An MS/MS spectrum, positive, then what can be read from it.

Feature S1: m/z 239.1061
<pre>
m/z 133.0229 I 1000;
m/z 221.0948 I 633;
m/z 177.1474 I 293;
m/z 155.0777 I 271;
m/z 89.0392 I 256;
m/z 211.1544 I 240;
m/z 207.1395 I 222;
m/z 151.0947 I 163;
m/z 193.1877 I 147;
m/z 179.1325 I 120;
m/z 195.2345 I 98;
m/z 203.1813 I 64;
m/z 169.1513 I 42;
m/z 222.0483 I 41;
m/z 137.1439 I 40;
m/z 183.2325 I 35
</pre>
Mass differences fit H2O to 221.0948. By mass alone: 89.0392 C7H5+. It comes off at 2.8 min.

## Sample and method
Organism: Homo sapiens
MS platform: LTQ Orbitrap Velos
Material: primary lung fibroblasts
Time: 36 h
Method: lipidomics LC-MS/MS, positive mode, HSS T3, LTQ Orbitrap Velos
Treatment: mock infection (no virus)
Title: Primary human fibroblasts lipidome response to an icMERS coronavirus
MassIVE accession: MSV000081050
